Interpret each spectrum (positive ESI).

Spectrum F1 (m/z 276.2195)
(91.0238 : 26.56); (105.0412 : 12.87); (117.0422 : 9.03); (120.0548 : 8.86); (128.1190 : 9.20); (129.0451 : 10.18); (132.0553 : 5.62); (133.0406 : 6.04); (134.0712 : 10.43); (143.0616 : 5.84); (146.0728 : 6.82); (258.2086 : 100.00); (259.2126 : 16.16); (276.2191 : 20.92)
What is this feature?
Precursor loses H2O to 258.2086. Fragments with one fitting formula: 134.0712 C7H8N3+, 132.0553 C7H6N3+. tR 26 s.

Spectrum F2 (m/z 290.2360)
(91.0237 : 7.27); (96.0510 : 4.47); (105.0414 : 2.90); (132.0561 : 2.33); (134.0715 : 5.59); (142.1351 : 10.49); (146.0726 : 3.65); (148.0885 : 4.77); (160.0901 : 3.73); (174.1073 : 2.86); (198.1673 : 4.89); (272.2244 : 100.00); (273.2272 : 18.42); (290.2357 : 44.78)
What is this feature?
Precursor loses H2O to 272.2244. Fragments with one fitting formula: 134.0715 C7H8N3+. tR 29 s.

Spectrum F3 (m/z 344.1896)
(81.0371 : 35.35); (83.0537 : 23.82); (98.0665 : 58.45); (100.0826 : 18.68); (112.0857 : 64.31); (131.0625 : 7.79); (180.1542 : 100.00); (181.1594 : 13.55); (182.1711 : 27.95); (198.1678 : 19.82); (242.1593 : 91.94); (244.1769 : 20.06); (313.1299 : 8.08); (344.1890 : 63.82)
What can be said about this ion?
No annotation. tR 29 s.

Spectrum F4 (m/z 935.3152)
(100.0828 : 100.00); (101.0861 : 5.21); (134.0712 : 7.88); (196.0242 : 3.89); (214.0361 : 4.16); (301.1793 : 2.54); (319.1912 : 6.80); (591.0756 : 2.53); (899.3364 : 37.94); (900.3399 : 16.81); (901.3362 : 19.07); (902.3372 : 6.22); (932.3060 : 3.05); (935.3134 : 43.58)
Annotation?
Precursor loses HCl to 899.3364. Fragments with one fitting formula: 134.0712 C7H8N3+. tR 42 s.

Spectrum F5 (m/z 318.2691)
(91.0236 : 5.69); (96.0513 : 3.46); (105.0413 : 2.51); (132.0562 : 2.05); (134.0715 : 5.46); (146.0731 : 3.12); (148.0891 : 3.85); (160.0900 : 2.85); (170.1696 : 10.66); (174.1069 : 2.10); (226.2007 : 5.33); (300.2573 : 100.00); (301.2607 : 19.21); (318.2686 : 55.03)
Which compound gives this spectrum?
Precursor loses H2O to 300.2573. tR 46 s.

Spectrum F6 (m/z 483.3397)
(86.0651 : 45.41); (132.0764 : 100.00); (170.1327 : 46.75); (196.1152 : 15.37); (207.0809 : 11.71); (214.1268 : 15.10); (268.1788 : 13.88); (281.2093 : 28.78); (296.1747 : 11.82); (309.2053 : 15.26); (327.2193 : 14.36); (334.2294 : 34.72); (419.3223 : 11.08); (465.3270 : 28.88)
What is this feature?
Precursor loses H2O to 465.3270, CH2O2 + H2O to 419.3223. tR 69 s.

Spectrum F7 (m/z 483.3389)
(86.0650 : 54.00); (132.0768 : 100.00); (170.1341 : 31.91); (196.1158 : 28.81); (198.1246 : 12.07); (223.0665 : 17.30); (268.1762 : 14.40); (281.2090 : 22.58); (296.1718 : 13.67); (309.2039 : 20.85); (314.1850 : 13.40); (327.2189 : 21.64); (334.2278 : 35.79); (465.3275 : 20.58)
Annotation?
Precursor loses H2O to 465.3275. tR 71 s.

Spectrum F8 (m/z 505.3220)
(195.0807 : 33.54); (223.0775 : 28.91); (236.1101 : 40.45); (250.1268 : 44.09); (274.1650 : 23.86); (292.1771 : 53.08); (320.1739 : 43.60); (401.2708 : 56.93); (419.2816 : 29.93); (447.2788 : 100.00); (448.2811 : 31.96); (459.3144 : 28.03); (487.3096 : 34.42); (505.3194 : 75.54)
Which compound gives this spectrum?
Precursor loses H2O to 487.3096, CH2O2 to 459.3144. tR 86 s.

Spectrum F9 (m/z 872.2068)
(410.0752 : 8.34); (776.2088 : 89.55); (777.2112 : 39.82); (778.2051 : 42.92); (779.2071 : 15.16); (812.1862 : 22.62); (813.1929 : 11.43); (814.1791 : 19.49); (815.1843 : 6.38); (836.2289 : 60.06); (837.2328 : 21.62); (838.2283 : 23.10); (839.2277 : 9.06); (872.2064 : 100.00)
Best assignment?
Precursor loses HCl to 836.2289, C2H4O2 to 812.1862. tR 97 s.

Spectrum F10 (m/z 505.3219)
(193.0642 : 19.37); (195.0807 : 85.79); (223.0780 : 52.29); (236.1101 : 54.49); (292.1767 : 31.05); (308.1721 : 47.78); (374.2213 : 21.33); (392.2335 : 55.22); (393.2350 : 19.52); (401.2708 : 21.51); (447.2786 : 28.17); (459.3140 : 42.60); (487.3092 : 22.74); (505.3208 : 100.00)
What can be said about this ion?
Precursor loses H2O to 487.3092. tR 100 s.

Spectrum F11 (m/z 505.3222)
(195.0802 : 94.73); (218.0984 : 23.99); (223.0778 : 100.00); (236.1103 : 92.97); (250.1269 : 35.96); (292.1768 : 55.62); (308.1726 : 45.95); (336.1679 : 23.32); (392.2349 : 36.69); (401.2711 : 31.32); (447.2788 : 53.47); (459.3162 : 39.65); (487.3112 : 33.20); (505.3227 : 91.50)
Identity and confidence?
Precursor loses H2O to 487.3112, CH2O2 to 459.3162. tR 103 s.

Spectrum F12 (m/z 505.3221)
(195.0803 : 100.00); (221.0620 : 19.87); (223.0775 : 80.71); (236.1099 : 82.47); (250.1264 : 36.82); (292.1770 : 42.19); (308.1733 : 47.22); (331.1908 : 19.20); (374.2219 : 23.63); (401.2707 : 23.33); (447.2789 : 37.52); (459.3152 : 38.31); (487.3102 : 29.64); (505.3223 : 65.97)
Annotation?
Precursor loses H2O to 487.3102, CH2O2 to 459.3152. Tentative formulas, best first: C27H45N4O3S+ (75% of fragment height). tR 105 s.

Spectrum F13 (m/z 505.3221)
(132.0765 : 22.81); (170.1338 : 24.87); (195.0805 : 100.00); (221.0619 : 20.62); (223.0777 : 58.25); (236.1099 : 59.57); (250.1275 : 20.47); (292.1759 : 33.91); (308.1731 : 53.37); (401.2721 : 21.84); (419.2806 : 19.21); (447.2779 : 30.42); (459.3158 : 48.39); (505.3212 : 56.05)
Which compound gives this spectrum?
Precursor loses CH2O2 to 459.3158. tR 106 s.

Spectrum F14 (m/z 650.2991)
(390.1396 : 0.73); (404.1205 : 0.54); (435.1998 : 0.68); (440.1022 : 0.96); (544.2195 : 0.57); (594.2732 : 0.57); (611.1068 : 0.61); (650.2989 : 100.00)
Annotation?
Ion formula probably C32H45N5NaO6S+. A better scan would help confirm this. tR 122 s.
Structure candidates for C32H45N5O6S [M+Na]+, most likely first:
  Ulongamide A, CCCC1NC(=O)c2csc(n2)C(C)NC(=O)C(C(C)C)N(C)C(=O)C(Cc2ccccc2)N(C)C(=O)C(C)OC(=O)C1C, p=0.25
  guineamide B, CC1NC(=O)C(Cc2ccccc2)N(C)C(=O)C(C(C)C)N(C)C(=O)C(C(C)C)OC(=O)C(C)C(C)NC(=O)c2csc1n2, p=0.05
  not listed, p=0.70

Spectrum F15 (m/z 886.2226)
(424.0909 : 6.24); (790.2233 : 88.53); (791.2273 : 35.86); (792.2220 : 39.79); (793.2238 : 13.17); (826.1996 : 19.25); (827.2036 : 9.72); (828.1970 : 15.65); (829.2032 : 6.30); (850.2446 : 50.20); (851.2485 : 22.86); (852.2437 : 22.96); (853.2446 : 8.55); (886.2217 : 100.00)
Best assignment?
Precursor loses HCl to 850.2446, C2H4O2 to 826.1996. tR 131 s.

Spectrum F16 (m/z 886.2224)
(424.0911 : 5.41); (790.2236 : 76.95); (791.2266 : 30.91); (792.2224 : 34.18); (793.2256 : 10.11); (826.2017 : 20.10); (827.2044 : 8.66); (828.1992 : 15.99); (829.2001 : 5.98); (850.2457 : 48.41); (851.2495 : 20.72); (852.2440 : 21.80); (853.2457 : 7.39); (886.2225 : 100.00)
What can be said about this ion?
Precursor loses HCl to 850.2457, C2H4O2 to 826.2017. tR 133 s.

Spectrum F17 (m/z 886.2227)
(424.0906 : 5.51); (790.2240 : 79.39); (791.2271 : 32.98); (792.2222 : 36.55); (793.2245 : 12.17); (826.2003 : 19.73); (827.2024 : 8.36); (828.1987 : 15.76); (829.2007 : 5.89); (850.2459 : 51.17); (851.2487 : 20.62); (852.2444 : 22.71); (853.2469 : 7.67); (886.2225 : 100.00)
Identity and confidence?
Precursor loses HCl to 850.2459, C2H4O2 to 826.2003. tR 134 s.

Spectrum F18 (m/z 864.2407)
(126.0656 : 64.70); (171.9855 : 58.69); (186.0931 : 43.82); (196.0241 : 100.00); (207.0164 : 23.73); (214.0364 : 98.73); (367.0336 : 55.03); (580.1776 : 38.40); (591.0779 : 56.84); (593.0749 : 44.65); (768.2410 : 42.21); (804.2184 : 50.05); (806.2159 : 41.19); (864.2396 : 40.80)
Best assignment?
Precursor loses C2H4O2 to 804.2184. Fragments with one fitting formula: 126.0656 C5H8N3O+. tR 134 s.

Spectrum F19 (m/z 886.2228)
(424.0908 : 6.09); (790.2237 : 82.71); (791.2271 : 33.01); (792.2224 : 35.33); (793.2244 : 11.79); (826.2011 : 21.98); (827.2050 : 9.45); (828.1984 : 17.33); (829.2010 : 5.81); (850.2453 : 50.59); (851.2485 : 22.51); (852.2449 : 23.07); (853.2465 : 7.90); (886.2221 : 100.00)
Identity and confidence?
Precursor loses HCl to 850.2453, C2H4O2 to 826.2011. tR 136 s.

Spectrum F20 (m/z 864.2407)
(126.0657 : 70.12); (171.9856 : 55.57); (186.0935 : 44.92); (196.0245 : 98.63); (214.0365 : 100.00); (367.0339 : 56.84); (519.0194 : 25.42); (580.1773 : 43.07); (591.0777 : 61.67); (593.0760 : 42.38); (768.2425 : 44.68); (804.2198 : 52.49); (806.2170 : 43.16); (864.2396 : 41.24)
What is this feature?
Precursor loses C2H4O2 to 804.2198. Fragments with one fitting formula: 126.0657 C5H8N3O+. tR 136 s.

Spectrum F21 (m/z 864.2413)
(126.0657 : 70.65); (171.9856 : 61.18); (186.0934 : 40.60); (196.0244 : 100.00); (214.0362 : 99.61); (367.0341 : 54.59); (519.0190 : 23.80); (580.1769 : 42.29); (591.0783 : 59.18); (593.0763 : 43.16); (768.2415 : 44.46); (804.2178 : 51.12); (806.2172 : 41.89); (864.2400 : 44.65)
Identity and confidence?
Precursor loses C2H4O2 to 804.2178. Fragments with one fitting formula: 126.0657 C5H8N3O+. tR 138 s.

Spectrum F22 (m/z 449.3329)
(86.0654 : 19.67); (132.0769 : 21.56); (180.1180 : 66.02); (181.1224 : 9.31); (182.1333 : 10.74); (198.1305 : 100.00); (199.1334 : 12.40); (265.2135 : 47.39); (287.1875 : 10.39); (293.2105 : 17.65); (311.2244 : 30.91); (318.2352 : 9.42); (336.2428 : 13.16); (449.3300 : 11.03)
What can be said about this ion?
Not annotated. tR 148 s.

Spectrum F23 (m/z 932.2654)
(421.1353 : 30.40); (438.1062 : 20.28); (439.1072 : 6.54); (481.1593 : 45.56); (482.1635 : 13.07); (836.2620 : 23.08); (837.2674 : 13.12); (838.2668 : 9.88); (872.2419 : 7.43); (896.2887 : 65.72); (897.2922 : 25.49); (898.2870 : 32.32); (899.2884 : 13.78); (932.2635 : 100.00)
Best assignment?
Precursor loses HCl to 896.2887, C2H4O2 to 872.2419. tR 152 s.

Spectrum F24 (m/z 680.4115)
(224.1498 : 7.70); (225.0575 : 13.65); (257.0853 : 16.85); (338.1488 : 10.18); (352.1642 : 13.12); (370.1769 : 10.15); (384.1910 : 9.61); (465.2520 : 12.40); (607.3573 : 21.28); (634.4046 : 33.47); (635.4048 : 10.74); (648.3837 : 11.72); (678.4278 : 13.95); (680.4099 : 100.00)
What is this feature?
Precursor loses CH4O to 648.3837, CH2O2 to 634.4046. tR 155 s.

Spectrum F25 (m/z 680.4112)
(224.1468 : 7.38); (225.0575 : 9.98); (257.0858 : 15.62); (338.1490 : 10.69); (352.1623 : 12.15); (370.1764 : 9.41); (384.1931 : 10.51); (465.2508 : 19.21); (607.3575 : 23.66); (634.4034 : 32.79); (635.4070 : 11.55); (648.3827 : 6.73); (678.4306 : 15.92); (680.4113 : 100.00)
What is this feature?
Precursor loses CH4O to 648.3827, CH2O2 to 634.4034. tR 157 s.

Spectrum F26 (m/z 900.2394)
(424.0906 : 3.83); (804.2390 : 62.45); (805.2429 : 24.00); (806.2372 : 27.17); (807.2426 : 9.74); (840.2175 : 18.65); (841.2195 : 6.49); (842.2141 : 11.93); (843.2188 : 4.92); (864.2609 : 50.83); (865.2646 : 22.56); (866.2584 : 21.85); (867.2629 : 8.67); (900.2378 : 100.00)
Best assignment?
Precursor loses HCl to 864.2609, C2H4O2 to 840.2175. tR 160 s.

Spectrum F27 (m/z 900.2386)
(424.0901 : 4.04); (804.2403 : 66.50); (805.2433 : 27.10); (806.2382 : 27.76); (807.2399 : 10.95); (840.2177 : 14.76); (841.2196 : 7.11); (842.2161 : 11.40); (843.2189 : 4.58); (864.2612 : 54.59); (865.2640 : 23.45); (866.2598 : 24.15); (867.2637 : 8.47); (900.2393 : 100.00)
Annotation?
Precursor loses HCl to 864.2612, C2H4O2 to 840.2177. tR 161 s.

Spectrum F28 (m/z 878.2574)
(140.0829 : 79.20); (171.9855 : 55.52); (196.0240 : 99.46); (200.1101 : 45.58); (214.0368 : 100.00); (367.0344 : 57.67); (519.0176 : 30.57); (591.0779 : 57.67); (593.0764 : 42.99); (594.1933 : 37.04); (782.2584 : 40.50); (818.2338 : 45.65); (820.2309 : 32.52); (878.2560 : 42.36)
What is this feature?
Precursor loses C2H4O2 to 818.2338. tR 161 s.

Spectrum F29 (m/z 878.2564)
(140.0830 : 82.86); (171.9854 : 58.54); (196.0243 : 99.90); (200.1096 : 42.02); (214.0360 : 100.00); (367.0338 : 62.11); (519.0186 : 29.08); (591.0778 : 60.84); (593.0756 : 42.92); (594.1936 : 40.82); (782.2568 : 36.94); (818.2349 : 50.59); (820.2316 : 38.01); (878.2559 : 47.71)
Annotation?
Precursor loses C2H4O2 to 818.2349. tR 163 s.

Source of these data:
Organism or sample type: Moorena bouillonii
Acquired on: impact HD
Latitude and longitude as deposited: 16.85 N, 112.35 E
Shrimp association: shrimp
Extract: dichloromethane-methanol (2:1)
Setting: Paracel Islands
Material: cyanobacterial biomass
Data set: Moorena bouillonii extracts
